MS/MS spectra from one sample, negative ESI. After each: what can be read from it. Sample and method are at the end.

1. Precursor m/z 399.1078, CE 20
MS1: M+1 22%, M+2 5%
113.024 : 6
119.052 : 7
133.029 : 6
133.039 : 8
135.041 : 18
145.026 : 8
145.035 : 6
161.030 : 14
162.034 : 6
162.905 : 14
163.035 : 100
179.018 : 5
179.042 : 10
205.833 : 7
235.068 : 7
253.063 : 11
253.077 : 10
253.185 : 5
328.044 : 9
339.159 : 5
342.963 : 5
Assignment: The ion is C21H19O8-. This scan alone may not settle the call. Some main peaks are unassigned, so the spectrum may be mixed. Retention time: 0.4 min.

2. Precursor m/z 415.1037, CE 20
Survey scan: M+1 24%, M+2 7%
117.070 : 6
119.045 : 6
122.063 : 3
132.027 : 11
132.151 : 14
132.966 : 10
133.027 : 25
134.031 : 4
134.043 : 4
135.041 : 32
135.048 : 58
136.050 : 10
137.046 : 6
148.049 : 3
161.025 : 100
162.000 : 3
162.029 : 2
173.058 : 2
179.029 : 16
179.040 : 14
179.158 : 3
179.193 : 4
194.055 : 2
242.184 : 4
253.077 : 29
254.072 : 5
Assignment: The ion is C21H19O9-. This scan alone may not settle the call. Some main peaks are unassigned, so the spectrum may be mixed. Retention time: 0.4 min.

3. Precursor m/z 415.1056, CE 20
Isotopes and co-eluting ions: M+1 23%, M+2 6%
107.061 : 3
133.028 : 25
134.036 : 22
135.044 : 83 C8H7O2-
135.092 : 6
136.052 : 6
161.024 : 100 C9H5O3-
161.070 : 2
162.028 : 5
179.032 : 33
180.039 : 8
235.069 : 4
253.070 : 57 C12H13O6- (C9H6O3 lost)
254.079 : 6
257.201 : 2
327.143 : 4
Assignment: Tentatively O=C(C=Cc1ccc(O)c(O)c1)OCC(O)COC(=O)C=Cc1ccc(O)c(O)c1 or a related isomer (C21H20O9, [M-H]-). (p = 0.51). Retention time: 0.3 min.
Chance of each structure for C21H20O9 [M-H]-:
  O=C(C=Cc1ccc(O)c(O)c1)OCC(O)COC(=O)C=Cc1ccc(O)c(O)c1, p=0.33
  O=C(C=Cc1ccc(O)c(O)c1)OCC(CO)OC(=O)C=Cc1ccc(O)c(O)c1, p=0.14
  something else, p=0.53

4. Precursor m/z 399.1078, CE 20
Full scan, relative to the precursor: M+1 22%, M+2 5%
108.020 : 14
118.042 : 10
119.049 : 73
119.099 : 17
134.026 : 8
134.035 : 9
134.048 : 26
135.046 : 33 C8H7O2-
145.030 : 33 C9H5O2-
161.017 : 9
161.032 : 6
161.065 : 9
163.040 : 100 C9H7O3-
179.040 : 7
190.050 : 10
238.078 : 11
253.073 : 51 C12H13O6- (C9H6O2 lost)
Assignment: Ion formula probably C21H19O8-. (p = 0.60). Retention time: 0.3 min.

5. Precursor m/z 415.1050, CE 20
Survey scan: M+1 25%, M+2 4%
107.050 : 2
119.048 : 4
133.029 : 21 C8H5O2-
134.039 : 10
135.046 : 94 C8H7O2-
136.041 : 8
136.052 : 5
161.023 : 100 C9H5O3-
161.053 : 2
161.065 : 2
162.029 : 7
163.028 : 3
177.049 : 3
179.035 : 46 C9H7O4-
180.038 : 2
205.050 : 2
253.069 : 49
254.073 : 10
368.756 : 20
399.098 : 4
415.104 : 4 C21H19O9- (precursor)
Assignment: Tentatively O=C(C=Cc1ccc(O)c(O)c1)OCC(O)COC(=O)C=Cc1ccc(O)c(O)c1 or a related isomer (C21H20O9, [M-H]-). (p = 0.51). Retention time: 0.3 min.
Chance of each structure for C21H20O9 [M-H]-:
  O=C(C=Cc1ccc(O)c(O)c1)OCC(O)COC(=O)C=Cc1ccc(O)c(O)c1, p=0.33
  O=C(C=Cc1ccc(O)c(O)c1)OCC(CO)OC(=O)C=Cc1ccc(O)c(O)c1, p=0.14
  something else, p=0.53

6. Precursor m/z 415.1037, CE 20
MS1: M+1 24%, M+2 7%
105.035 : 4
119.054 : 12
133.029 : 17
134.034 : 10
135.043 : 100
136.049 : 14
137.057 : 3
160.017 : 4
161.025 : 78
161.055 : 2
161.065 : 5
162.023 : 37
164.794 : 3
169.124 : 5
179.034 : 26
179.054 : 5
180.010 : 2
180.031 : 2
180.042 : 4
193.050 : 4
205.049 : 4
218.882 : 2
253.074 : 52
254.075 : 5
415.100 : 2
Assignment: The ion is C21H19O9-. Some main peaks are unassigned, so the spectrum may be mixed. Retention time: 0.4 min.

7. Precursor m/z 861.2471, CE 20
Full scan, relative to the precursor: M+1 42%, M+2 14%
143.041 : 2
148.003 : 5
160.017 : 9
160.028 : 3
161.022 : 5
161.040 : 2
163.035 : 2
175.019 : 3
175.041 : 100 C10H7O3-
180.038 : 2
193.051 : 37 C10H9O4-
219.034 : 2
265.077 : 2
271.106 : 6 C9H19O9-
319.089 : 4 C9H19O12-
329.079 : 3
361.092 : 5 C18H17O8-
362.105 : 6
379.113 : 2
495.131 : 3
542.147 : 2
555.164 : 6
583.176 : 3
584.177 : 2
643.197 : 2
681.296 : 9
685.180 : 4
717.210 : 3
801.221 : 6 C38H41O19- (C2H4O2 lost)
801.269 : 3
802.251 : 9
819.216 : 3
819.269 : 7
820.250 : 4
821.222 : 3
861.239 : 72 C40H45O21- (precursor)
Assignment: Likely COc1cc(C=CC(=O)OCC2OC(COC(C)=O)(OC3OC(COC(C)=O)C(OC(C)=O)C(O)C3OC(C)=O)C(OC(=O)C=Cc3ccc(O)c(OC)c3)C2O)ccc1O or a close isomer (C40H46O21, [M-H]-). (p = 0.76). Retention time: 0.3 min.
Chance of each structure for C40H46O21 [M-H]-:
  COc1cc(C=CC(=O)OCC2OC(COC(C)=O)(OC3OC(COC(C)=O)C(OC(C)=O)C(O)C3OC(C)=O)C(OC(=O)C=Cc3ccc(O)c(OC)c3)C2O)ccc1O, p=0.47
  COc1cc(C=CC(=O)OCC2OC(COC(C)=O)(OC3OC(COC(C)=O)C(OC(C)=O)C(OC(C)=O)C3O)C(OC(=O)C=Cc3ccc(O)c(OC)c3)C2O)ccc1O, p=0.09
  COc1cc(C=CC(=O)OCC2OC(COC(C)=O)(OC3OC(COC(C)=O)C(O)C(OC(C)=O)C3OC(C)=O)C(OC(=O)C=Cc3ccc(O)c(OC)c3)C2O)ccc1O, p=0.08
  COc1cc(C=CC(=O)OCC2OC(CO)(OC3OC(COC(C)=O)C(OC(C)=O)C(OC(C)=O)C3OC(C)=O)C(OC(=O)C=Cc3ccc(O)c(OC)c3)C2O)ccc1O, p=0.04
  something else, p=0.32

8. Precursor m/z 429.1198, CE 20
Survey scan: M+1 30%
99.988 : 2
106.042 : 2
107.048 : 3
117.033 : 5 C8H5O-
119.061 : 2
133.033 : 9
134.037 : 100
135.040 : 34
135.050 : 21
136.048 : 3
137.018 : 2
141.070 : 4 C11H9-
148.050 : 3
160.025 : 5
161.024 : 71 C9H5O3-
161.056 : 3
162.018 : 10
162.030 : 8
172.047 : 4
175.046 : 2
177.069 : 2
179.034 : 15 C9H7O4-
180.038 : 3
193.049 : 57 C10H9O4-
234.048 : 4
235.031 : 3
235.060 : 8 C12H11O5- (C10H10O4 lost)
236.067 : 3
253.070 : 15 C12H13O6- (C10H8O3 lost)
254.070 : 2
267.089 : 2
323.066 : 3
399.073 : 4
Assignment: Tentatively COc1cc(C=CC(=O)OCC(CO)OC(=O)C=Cc2ccc(O)c(O)c2)ccc1O or a related isomer (C22H22O9, [M-H]-). (p = 0.52). Retention time: 0.3 min.

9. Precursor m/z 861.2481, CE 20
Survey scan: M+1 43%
160.018 : 8
161.027 : 7
162.022 : 2
175.041 : 100 C10H7O3-
176.040 : 9
193.045 : 3
193.056 : 10
289.073 : 2
337.106 : 7
361.096 : 6
379.108 : 4
514.123 : 2
559.159 : 3
583.150 : 2
601.182 : 3
625.183 : 5
643.177 : 5 C24H35O20-
759.205 : 5 C32H39O21- (C8H6 lost)
801.215 : 8
801.251 : 3
802.232 : 5
819.229 : 15 C38H43O20- (C2H2O lost)
820.208 : 2
820.246 : 4
861.245 : 57 C40H45O21- (precursor)
Assignment: Tentatively COc1cc(C=CC(=O)OCC2OC(COC(C)=O)(OC3OC(COC(C)=O)C(OC(C)=O)C(OC(C)=O)C3O)C(OC(=O)C=Cc3ccc(O)c(OC)c3)C2O)ccc1O or a related isomer (C40H46O21, [M-H]-). (p = 0.52). Retention time: 0.3 min.
Chance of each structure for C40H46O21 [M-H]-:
  COc1cc(C=CC(=O)OCC2OC(COC(C)=O)(OC3OC(COC(C)=O)C(OC(C)=O)C(O)C3OC(C)=O)C(OC(=O)C=Cc3ccc(O)c(OC)c3)C2O)ccc1O, p=0.12
  COc1cc(C=CC(=O)OCC2OC(COC(C)=O)(OC3OC(COC(C)=O)C(OC(C)=O)C(OC(C)=O)C3O)C(OC(=O)C=Cc3ccc(O)c(OC)c3)C2O)ccc1O, p=0.10
  COc1cc(C=CC(=O)OCC2OC(COC(C)=O)(OC3OC(COC(C)=O)C(O)C(OC(C)=O)C3OC(C)=O)C(OC(=O)C=Cc3ccc(O)c(OC)c3)C2O)ccc1O, p=0.09
  COc1cc(C=CC(=O)OCC2OC(CO)(OC3OC(COC(C)=O)C(OC(C)=O)C(OC(C)=O)C3OC(C)=O)C(OC(=O)C=Cc3ccc(O)c(OC)c3)C2O)ccc1O, p=0.03
  something else, p=0.66

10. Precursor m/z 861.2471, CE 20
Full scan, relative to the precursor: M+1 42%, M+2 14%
160.019 : 11
161.025 : 8 C9H5O3-
175.031 : 35
175.040 : 100 C10H7O3-
176.049 : 14
178.024 : 3
179.038 : 2
185.071 : 3
193.050 : 10 C10H9O4-
194.049 : 2
215.064 : 2
263.093 : 6 C14H15O5-
327.014 : 2
329.096 : 2
355.081 : 3
361.108 : 5 C22H17O5-
466.092 : 3
513.877 : 2
541.159 : 4
555.159 : 2
583.172 : 5
602.188 : 4
607.161 : 2
625.197 : 6
643.193 : 4
670.194 : 3
685.166 : 6 C29H33O19- (C11H12O2 lost)
685.218 : 5 C34H37O15- (C6H8O6 lost)
759.227 : 6
761.208 : 3
801.233 : 5 C38H41O19- (C2H4O2 lost)
802.225 : 3
819.213 : 4
819.276 : 6
820.230 : 8
861.240 : 65 C40H45O21- (precursor)
Assignment: Likely COc1cc(C=CC(=O)OCC2OC(COC(C)=O)(OC3OC(COC(C)=O)C(OC(C)=O)C(O)C3OC(C)=O)C(OC(=O)C=Cc3ccc(O)c(OC)c3)C2O)ccc1O or a close isomer (C40H46O21, [M-H]-). (p = 0.76). Retention time: 0.3 min.
Chance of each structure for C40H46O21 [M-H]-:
  COc1cc(C=CC(=O)OCC2OC(COC(C)=O)(OC3OC(COC(C)=O)C(OC(C)=O)C(O)C3OC(C)=O)C(OC(=O)C=Cc3ccc(O)c(OC)c3)C2O)ccc1O, p=0.41
  COc1cc(C=CC(=O)OCC2OC(COC(C)=O)(OC3OC(COC(C)=O)C(OC(C)=O)C(OC(C)=O)C3O)C(OC(=O)C=Cc3ccc(O)c(OC)c3)C2O)ccc1O, p=0.18
  COc1cc(C=CC(=O)OCC2OC(COC(C)=O)(OC3OC(COC(C)=O)C(O)C(OC(C)=O)C3OC(C)=O)C(OC(=O)C=Cc3ccc(O)c(OC)c3)C2O)ccc1O, p=0.08
  COc1cc(C=CC(=O)OCC2OC(CO)(OC3OC(COC(C)=O)C(OC(C)=O)C(OC(C)=O)C3OC(C)=O)C(OC(=O)C=Cc3ccc(O)c(OC)c3)C2O)ccc1O, p=0.04
  something else, p=0.29

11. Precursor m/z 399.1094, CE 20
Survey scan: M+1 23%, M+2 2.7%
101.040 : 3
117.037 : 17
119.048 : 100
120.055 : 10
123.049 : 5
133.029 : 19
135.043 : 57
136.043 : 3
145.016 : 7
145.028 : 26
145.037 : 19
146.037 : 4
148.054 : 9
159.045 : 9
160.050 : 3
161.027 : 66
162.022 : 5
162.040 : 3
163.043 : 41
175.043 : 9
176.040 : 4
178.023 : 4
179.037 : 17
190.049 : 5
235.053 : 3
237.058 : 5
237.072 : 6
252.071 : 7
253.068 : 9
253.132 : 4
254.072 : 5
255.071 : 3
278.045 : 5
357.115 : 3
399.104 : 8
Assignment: Formula: undetermined. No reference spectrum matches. Retention time: 0.3 min.

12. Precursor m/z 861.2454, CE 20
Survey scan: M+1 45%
147.116 : 12
148.056 : 3
160.024 : 6
161.026 : 10 C9H5O3-
162.032 : 3
173.053 : 4
175.041 : 100 C10H7O3-
176.045 : 5
193.058 : 10
202.061 : 12
217.047 : 5
235.069 : 3
265.062 : 2
541.158 : 3
555.160 : 2
556.131 : 3
556.172 : 2
559.167 : 5
583.156 : 4
602.179 : 3
603.159 : 14
625.182 : 15
643.184 : 13 C28H35O17-
685.207 : 3
716.039 : 4
759.195 : 7
759.233 : 7
801.220 : 6 C38H41O19- (C2H4O2 lost)
819.184 : 5
819.221 : 5
819.271 : 5
820.237 : 2
861.244 : 69 C40H45O21- (precursor)
Assignment: Tentatively COc1cc(C=CC(=O)OCC2OC(COC(C)=O)(OC3OC(COC(C)=O)C(OC(C)=O)C(OC(C)=O)C3O)C(OC(=O)C=Cc3ccc(O)c(OC)c3)C2O)ccc1O or a related isomer (C40H46O21, [M-H]-). Class: Carboxylic acids and derivatives. (p = 0.50). Retention time: 0.3 min.
Chance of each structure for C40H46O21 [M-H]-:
  COc1cc(C=CC(=O)OCC2OC(COC(C)=O)(OC3OC(COC(C)=O)C(OC(C)=O)C(O)C3OC(C)=O)C(OC(=O)C=Cc3ccc(O)c(OC)c3)C2O)ccc1O, p=0.30
  COc1cc(C=CC(=O)OCC2OC(CO)(OC3OC(COC(C)=O)C(OC(C)=O)C(OC(C)=O)C3OC(C)=O)C(OC(=O)C=Cc3ccc(O)c(OC)c3)C2O)ccc1O, p=0.12
  COc1cc(C=CC(=O)OCC2OC(COC(C)=O)(OC3OC(COC(C)=O)C(OC(C)=O)C(OC(C)=O)C3O)C(OC(=O)C=Cc3ccc(O)c(OC)c3)C2O)ccc1O, p=0.11
  COc1cc(C=CC(=O)OCC2OC(COC(C)=O)(OC3OC(COC(C)=O)C(O)C(OC(C)=O)C3OC(C)=O)C(OC(=O)C=Cc3ccc(O)c(OC)c3)C2O)ccc1O, p=0.08
  something else, p=0.39

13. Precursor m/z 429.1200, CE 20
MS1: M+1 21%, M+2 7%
133.030 : 49 C8H5O2-
134.038 : 100
135.024 : 7
135.044 : 56 C8H7O2-
136.052 : 11
147.047 : 8 C9H7O2-
149.058 : 11
160.012 : 17
160.049 : 6
161.018 : 23
161.030 : 45
161.067 : 9
162.027 : 7
163.070 : 6
173.067 : 10
175.054 : 7
176.047 : 6
179.024 : 7
193.053 : 53 C10H9O4-
230.020 : 16
253.058 : 8 C8H13O9- (C14H8 lost)
253.078 : 20
Assignment: Tentatively COc1cc(C=CC(=O)OCC(CO)OC(=O)C=Cc2ccc(O)c(O)c2)ccc1O or a related isomer (C22H22O9, [M-H]-). (p = 0.52). Retention time: 0.3 min.

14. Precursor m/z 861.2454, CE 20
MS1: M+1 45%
134.040 : 4
160.011 : 7
160.028 : 14
161.025 : 6 C9H5O3-
175.041 : 100 C10H7O3-
176.043 : 6
193.054 : 10
216.056 : 4
247.083 : 4 C10H15O7-
265.195 : 3
269.709 : 4
337.109 : 5 C20H17O5-
361.094 : 7 C18H17O8-
365.115 : 3
445.463 : 2
515.153 : 3
517.184 : 2
541.160 : 3
601.165 : 7 C22H33O19-
602.197 : 8
625.154 : 7 C31H29O14-
626.175 : 5
629.065 : 3
643.180 : 9 C24H35O20-
667.175 : 6
685.211 : 6 C34H37O15- (C6H8O6 lost)
760.216 : 3
801.218 : 8 C38H41O19- (C2H4O2 lost)
802.186 : 3
803.221 : 3
819.209 : 12 C37H39O21- (C3H6 lost)
820.224 : 9
820.278 : 4
829.346 : 2
861.252 : 93 C40H45O21- (precursor)
Assignment: Tentatively COc1cc(C=CC(=O)OCC2OC(COC(C)=O)(OC3OC(COC(C)=O)C(O)C(OC(C)=O)C3OC(C)=O)C(OC(=O)C=Cc3ccc(O)c(OC)c3)C2O)ccc1O or a related isomer (C40H46O21, [M-H]-). (p = 0.50). Retention time: 0.3 min.
Chance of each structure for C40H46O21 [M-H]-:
  COc1cc(C=CC(=O)OCC2OC(COC(C)=O)(OC3OC(COC(C)=O)C(OC(C)=O)C(O)C3OC(C)=O)C(OC(=O)C=Cc3ccc(O)c(OC)c3)C2O)ccc1O, p=0.30
  COc1cc(C=CC(=O)OCC2OC(CO)(OC3OC(COC(C)=O)C(OC(C)=O)C(OC(C)=O)C3OC(C)=O)C(OC(=O)C=Cc3ccc(O)c(OC)c3)C2O)ccc1O, p=0.11
  COc1cc(C=CC(=O)OCC2OC(COC(C)=O)(OC3OC(COC(C)=O)C(OC(C)=O)C(OC(C)=O)C3O)C(OC(=O)C=Cc3ccc(O)c(OC)c3)C2O)ccc1O, p=0.09
  COc1cc(C=CC(=O)OCC2OC(COC(C)=O)(OC3OC(COC(C)=O)C(O)C(OC(C)=O)C3OC(C)=O)C(OC(=O)C=Cc3ccc(O)c(OC)c3)C2O)ccc1O, p=0.05
  something else, p=0.45

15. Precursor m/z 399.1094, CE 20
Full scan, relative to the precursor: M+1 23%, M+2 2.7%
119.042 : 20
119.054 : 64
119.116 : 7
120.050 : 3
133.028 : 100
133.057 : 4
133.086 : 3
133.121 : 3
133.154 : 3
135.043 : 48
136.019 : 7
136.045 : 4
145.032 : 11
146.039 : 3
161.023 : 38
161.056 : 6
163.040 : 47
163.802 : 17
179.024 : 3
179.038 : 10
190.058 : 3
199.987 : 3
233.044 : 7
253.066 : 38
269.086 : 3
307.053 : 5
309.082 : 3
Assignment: Formula: undetermined. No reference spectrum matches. Retention time: 0.3 min.

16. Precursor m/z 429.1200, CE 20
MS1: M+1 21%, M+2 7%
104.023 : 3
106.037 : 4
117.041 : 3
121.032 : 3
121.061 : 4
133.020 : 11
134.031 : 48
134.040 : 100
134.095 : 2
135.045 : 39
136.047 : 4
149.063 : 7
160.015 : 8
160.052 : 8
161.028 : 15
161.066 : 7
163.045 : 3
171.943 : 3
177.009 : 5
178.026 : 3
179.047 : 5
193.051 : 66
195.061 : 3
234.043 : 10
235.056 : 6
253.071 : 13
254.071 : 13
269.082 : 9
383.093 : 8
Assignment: Formula: undetermined. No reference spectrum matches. Retention time: 0.3 min.

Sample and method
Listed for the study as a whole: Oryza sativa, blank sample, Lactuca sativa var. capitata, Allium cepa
MS platform: Waters Xevo G2 Q-Tof
Sample: tissue: pericarp; organism: Ananas comosus
Project: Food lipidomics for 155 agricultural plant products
